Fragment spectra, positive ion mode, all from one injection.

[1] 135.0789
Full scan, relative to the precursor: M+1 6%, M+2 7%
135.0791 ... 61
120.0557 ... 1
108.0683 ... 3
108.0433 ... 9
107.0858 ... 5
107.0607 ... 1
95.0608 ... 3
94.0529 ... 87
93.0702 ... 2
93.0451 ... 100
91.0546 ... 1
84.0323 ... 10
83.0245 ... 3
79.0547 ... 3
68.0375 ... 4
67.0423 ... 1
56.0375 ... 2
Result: Small ions: 107.0858 C8H11+, 93.0451 C5H5N2+. No confident formula. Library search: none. tR 1408 s. Energy setting: 30.

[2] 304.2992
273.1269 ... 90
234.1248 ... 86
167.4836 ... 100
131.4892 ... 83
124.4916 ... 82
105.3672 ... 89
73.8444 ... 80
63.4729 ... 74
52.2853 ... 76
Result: The ion is C21H38N+. This scan alone may not settle the call. Some main peaks are unassigned, so the spectrum may be mixed. tR 1381 s. Energy setting: 30.

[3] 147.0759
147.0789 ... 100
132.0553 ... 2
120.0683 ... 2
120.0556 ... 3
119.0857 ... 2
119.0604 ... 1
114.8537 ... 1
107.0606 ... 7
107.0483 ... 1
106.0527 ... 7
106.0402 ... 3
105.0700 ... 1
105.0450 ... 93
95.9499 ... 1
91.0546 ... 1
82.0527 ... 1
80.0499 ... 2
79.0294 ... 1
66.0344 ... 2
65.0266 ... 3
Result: No confident formula. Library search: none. The spectrum may be mixed. tR 1396 s. Energy setting: 30.

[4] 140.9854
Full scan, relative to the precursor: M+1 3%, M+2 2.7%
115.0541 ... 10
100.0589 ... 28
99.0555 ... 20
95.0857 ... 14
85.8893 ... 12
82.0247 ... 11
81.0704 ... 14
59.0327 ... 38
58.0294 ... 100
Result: No confident formula. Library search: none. tR 1400 s. Energy setting: 30.

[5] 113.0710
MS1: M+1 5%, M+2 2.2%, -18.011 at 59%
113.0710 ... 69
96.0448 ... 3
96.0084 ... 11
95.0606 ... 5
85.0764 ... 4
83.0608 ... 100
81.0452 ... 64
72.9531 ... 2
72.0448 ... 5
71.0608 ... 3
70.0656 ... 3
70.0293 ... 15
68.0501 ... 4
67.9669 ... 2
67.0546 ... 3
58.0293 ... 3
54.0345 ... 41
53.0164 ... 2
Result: Likely formula C5H8N2O ([M+H]+, ion C5H9N2O+). Confidence 0.89. tR 1389 s. Energy setting: 30.
Assigned peaks: 113.0710 C5H9N2O+ precursor; 95.0606 C5H7N2+ (H2O lost); 85.0764 C4H9N2+ (CO lost); 83.0608 C4H7N2+ (CH2O lost); 81.0452 C4H5N2+ (CH4O lost); 72.0448 C3H6NO+ (C2H3N lost); 70.0293 C3H4NO+ (C2H5N lost); 54.0345 C3H4N+ (C2H5NO lost)
Structure candidates for C5H8N2O [M+H]+, most likely first: 0.07 4-(methoxymethyl)-1H-pyrazole, COCc1cn[nH]c1; 0.05 2-methoxy-1,2-dihydropyrazine, COC1C=NC=CN1; 0.88 other

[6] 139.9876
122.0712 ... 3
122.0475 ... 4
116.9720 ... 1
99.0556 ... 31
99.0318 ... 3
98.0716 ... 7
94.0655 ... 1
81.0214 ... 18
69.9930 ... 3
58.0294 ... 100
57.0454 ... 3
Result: No confident formula. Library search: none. The spectrum may be mixed. tR 1400 s. Energy setting: 30.

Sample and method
Species: Mus musculus
MS platform: Thermo Q Exactive HF-X Orbitrap
Genotype: wild type
Treatment: fed (control)
Material: Liver
Method: HILIC positive mode
Extract: acetonitrile/methanol/water 4/4/2
This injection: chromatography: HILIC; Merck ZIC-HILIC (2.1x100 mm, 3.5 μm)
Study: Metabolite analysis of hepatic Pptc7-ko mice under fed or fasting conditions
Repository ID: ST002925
